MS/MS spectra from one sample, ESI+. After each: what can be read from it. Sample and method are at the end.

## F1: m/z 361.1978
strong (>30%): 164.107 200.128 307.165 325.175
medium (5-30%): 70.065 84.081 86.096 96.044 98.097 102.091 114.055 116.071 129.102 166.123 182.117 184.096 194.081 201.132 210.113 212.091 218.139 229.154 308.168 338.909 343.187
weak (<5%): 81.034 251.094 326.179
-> C16H29N2O7+; most likely C16H28N2O7 as [M+H]+. No structure assigned. Retention 59 s.
Peak assignments: 70.065 = C4H8N+; 81.034 = C5H5O+; 84.081 = C5H10N+; 86.096 = C5H12N+; 96.044 = C5H6NO+; 98.097 = C6H12N+; 102.091 = C5H12NO+; 114.055 = C5H8NO2+; 116.071 = C5H10NO2+; 129.102 = C6H13N2O+; 164.107 = C10H14NO+ (loss of C6H15NO6); 166.123 = C10H16NO+ (loss of C6H13NO6); 182.117 = C10H16NO2+ (loss of C6H13NO5); 184.096 = C9H14NO3+ (loss of C7H15NO4); 194.081 = C10H12NO3+ (loss of C6H17NO4); 200.128 = C10H18NO3+ (loss of C6H11NO4); 210.113 = C11H16NO3+ (loss of C5H13NO4); 212.091 = C10H14NO4+ (loss of C6H15NO3); 218.139 = C10H20NO4+ (loss of C6H9NO3); 229.154 = C11H21N2O3+ (loss of C5H8O4); 307.165 = C16H23N2O4+ (loss of 3 H2O); 325.175 = C16H25N2O5+ (loss of 2 H2O); 343.187 = C16H27N2O6+ (loss of H2O)

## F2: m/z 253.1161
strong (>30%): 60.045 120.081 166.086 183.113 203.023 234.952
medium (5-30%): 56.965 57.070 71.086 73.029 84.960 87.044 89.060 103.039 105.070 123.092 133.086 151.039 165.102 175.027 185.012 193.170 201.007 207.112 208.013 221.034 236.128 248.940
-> Neutral losses: CH2O2 to 207.112. Small ions: 165.102 C9H13N2O+, 123.092 C7H11N2+, 103.039 C4H7O3+, 89.060 C4H9O2+, 87.044 C4H7O2+, 73.029 C3H5O2+, 71.086 C5H11+, 60.045 C2H6NO+, 57.070 C4H9+. Retention 57 s.

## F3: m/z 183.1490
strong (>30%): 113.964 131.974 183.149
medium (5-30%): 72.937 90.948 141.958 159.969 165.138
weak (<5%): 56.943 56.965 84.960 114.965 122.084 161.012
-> Best ion formula, uncertain: C10H19N2O+. Some main peaks are unassigned, so the spectrum may be mixed. Retention 58 s.

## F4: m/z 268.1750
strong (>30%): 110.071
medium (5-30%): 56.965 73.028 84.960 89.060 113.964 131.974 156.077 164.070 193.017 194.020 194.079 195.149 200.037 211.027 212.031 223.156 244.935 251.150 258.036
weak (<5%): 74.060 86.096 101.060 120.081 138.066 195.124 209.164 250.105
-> Best ion formula, uncertain: C11H26NO6+. The call may need more than this one scan. Retention 57 s.

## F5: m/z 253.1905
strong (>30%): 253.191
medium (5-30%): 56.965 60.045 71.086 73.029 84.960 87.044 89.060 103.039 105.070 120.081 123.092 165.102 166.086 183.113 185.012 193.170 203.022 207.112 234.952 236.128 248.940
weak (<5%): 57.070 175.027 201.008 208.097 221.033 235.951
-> Best ion formula, uncertain: C14H25N2O2+. The call may need more than this one scan. Retention 58 s.
Peak assignments: 57.070 = C4H9+ (loss of C10H16N2O2); 60.045 = C2H6NO+ (loss of C12H19NO); 71.086 = C5H11+ (loss of C9H14N2O2); 73.029 = C3H5O2+ (loss of C11H20N2); 87.044 = C4H7O2+ (loss of C10H18N2); 105.070 = C8H9+ (loss of C6H16N2O2); 120.081 = C8H10N+ (loss of C6H15NO2); 123.092 = C7H11N2+ (loss of C7H14O2); 165.102 = C9H13N2O+ (loss of C5H12O); 166.086 = C9H12NO2+ (loss of C5H13N); 183.113 = C9H15N2O2+ (loss of C5H10); 193.170 = C12H21N2+ (loss of C2H4O2); 253.191 = C14H25N2O2+ precursor

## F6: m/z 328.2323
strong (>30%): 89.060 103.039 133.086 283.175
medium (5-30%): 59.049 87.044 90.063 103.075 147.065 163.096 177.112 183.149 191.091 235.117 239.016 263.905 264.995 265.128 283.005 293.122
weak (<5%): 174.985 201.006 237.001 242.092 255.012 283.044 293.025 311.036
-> C14H34NO7+; most likely C14H30O7 as [M+NH4]+. No structure assigned. Retention 60 s.
Peak assignments: 59.049 = C3H7O+; 87.044 = C4H7O2+; 89.060 = C4H9O2+; 103.039 = C4H7O3+; 103.075 = C5H11O2+; 147.065 = C6H11O4+ (loss of C8H23NO3); 163.096 = C7H15O4+ (loss of C7H19NO3); 177.112 = C8H17O4+ (loss of C6H17NO3); 283.175 = C12H27O7+ (loss of C2H7N)
Structure candidates for C14H30O7 [M+NH4]+, most likely first: 0.38 CCOCCOCCOCCOCCOCCOCCO; 0.04 CCC(O)COCCOCCOCCOCCOCCO; 0.58 something else

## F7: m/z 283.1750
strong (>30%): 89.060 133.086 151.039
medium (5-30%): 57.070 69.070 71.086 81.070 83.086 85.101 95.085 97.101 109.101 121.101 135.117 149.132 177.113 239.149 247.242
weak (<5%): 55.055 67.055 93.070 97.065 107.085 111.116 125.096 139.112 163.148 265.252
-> Likely Hexaethylene glycol, OCCOCCOCCOCCOCCOCCO (C12H26O7, [M+H]+). Retention 59 s.
Peak assignments: 57.070 = C4H9+; 69.070 = C5H9+; 71.086 = C5H11+; 81.070 = C6H9+; 83.086 = C6H11+; 85.101 = C6H13+ (loss of C6H14O7); 89.060 = C4H9O2+ (piece *CCOCCO); 95.085 = C7H11+ (loss of C5H16O7); 97.101 = C7H13+ (loss of C5H14O7); 107.085 = C8H11+ (loss of C4H16O7); 109.101 = C8H13+ (loss of C4H14O7); 121.101 = C9H13+ (loss of C3H14O7); 135.117 = C10H15+ (loss of C2H12O7); 149.132 = C11H17+ (loss of CH10O7); 177.113 = C8H17O4+ (piece *CCOCCOCCOCCO); 239.149 = C10H23O6+ (loss of C2H4O)
Structure candidates for C12H26O7 [M+H]+, most likely first: 0.78 Hexaethylene glycol, OCCOCCOCCOCCOCCOCCO; 0.22 something else

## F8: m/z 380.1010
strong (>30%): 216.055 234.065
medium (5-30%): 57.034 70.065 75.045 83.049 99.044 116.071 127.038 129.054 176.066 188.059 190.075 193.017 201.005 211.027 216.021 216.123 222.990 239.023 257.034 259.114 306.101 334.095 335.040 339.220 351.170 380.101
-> Neutral losses: CH2O2 to 334.095, C2H2O3 to 306.101. Small ions: 129.054 C6H9O3+, 116.071 C5H10NO2+, 99.044 C5H7O2+, 83.049 C5H7O+, 70.065 C4H8N+, 57.034 C3H5O+. Retention 53 s.

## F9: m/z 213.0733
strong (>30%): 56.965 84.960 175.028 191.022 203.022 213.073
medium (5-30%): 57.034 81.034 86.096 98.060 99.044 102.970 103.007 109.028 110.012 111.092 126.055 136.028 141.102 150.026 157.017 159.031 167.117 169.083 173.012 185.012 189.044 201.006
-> Best ion formula, uncertain: C8H14NaO5+. Another ion of the same compound would help confirm this. Some main peaks are unassigned, so the spectrum may be mixed. Retention 60 s.

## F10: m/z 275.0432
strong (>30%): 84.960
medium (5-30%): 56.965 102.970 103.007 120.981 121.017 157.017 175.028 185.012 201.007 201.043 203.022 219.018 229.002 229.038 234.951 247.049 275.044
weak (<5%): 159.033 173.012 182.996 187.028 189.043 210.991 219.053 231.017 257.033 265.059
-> Reads as calcium adduct ion (CaC9H15O7+). Retention 58 s.

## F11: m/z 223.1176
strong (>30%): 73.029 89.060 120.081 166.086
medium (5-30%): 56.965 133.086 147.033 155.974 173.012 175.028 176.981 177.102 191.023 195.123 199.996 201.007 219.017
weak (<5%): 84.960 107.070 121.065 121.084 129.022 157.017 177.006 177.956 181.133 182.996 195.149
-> Small ions: 120.081 C8H10N+, 89.060 C4H9O2+, 73.029 C3H5O2+. Retention 58 s.

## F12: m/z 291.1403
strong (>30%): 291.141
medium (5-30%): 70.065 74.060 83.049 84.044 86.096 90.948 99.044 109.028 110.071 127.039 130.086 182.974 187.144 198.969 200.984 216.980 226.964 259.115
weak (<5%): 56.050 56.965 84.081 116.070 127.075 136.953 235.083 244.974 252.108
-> Neutral losses: CH4O to 259.115. Small ions: 127.075 C7H11O2+, 110.071 C5H8N3+, 109.028 C6H5O2+, 99.044 C5H7O2+, 86.096 C5H12N+, 84.081 C5H10N+, 84.044 C4H6NO+, 83.049 C5H7O+, 74.060 C3H8NO+, 70.065 C4H8N+, 56.050 C3H6N+. Retention 56 s.

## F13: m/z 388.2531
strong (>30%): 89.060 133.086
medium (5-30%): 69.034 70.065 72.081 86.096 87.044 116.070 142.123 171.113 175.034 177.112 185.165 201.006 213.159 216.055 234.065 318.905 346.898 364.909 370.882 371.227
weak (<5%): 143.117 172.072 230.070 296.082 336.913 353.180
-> Best ion formula, uncertain: C17H34N5O5+. This scan alone may not settle the call. Retention 55 s.
Peak assignments: 69.034 = C4H5O+; 70.065 = C4H8N+; 72.081 = C4H10N+; 86.096 = C5H12N+; 87.044 = C4H7O2+; 116.070 = C5H10NO2+; 142.123 = C8H16NO+; 143.117 = C7H15N2O+; 171.113 = C8H15N2O2+; 185.165 = C10H21N2O+; 371.227 = C17H31N4O5+ (loss of NH3)

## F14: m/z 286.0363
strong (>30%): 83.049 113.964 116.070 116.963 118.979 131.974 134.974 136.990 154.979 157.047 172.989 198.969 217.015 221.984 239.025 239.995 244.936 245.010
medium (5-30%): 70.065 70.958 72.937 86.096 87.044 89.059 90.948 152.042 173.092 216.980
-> Reads as iron adduct ion (FeC10H16NO5+). Retention 57 s.

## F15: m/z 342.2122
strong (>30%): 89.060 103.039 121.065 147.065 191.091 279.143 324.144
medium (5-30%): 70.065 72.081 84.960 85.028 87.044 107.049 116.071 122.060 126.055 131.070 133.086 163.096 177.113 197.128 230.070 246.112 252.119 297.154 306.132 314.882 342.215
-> Best ion formula, uncertain: C14H32NO8+. This scan alone may not settle the call. Retention 57 s.
Peak assignments: 85.028 = C4H5O2+; 87.044 = C4H7O2+; 89.060 = C4H9O2+; 103.039 = C4H7O3+; 107.049 = C7H7O+; 121.065 = C8H9O+; 131.070 = C6H11O3+; 147.065 = C6H11O4+ (loss of C8H21NO4); 163.096 = C7H15O4+ (loss of C7H17NO4); 177.113 = C8H17O4+ (loss of C6H15NO4); 279.143 = C12H23O7+ (loss of C2H9NO); 297.154 = C12H25O8+ (loss of C2H7N); 342.215 = C14H32NO8+ precursor

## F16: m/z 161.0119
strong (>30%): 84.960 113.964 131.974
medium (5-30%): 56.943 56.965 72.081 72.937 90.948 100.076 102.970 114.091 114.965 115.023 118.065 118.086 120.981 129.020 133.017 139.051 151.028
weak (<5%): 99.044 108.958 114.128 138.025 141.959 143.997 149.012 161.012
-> Reads as calcium adduct ion (CaC4H9O4+). This scan alone may not settle the call. Retention 55 s.

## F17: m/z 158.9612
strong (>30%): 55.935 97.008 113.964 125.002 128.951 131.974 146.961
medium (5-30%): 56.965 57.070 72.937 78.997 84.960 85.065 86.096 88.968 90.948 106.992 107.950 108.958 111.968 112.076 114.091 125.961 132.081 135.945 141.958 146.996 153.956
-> Reads as inorganic or metal-containing ion. Retention 56 s.

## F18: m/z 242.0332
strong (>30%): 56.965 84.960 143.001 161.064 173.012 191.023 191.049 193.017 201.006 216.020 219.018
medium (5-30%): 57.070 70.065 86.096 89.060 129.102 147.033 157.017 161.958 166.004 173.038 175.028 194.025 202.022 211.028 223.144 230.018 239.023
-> Small ions: 89.060 C4H9O2+, 86.096 C5H12N+, 70.065 C4H8N+, 57.070 C4H9+. Retention 54 s.

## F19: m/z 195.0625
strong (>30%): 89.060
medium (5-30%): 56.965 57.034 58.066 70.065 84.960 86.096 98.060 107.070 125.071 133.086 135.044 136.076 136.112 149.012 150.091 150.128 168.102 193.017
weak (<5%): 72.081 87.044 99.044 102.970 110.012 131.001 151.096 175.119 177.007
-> Best ion formula, uncertain: C8H12NaO4+. Another ion of the same compound would help confirm this. Retention 55 s.
Peak assignments: 57.034 = C3H5O+ (loss of C5H7NaO3); 89.060 = C4H9O2+ (loss of C4H3NaO2); 99.044 = C5H7O2+ (loss of C3H5NaO2); 107.070 = C4H11O3+ (loss of C4HNaO); 135.044 = C8H7O2+ (loss of H5NaO2)

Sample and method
Organism or sample type: Homo sapiens
Instrument: Q Exactive
Study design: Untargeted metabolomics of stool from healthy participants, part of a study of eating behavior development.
Material: stool
Extract: ethanol-water (9:1)
Method: C18 RP-UHPLC, Q Exactive, positive mode
Clinical group: healthy
Data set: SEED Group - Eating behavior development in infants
Keywords: Metabolomics
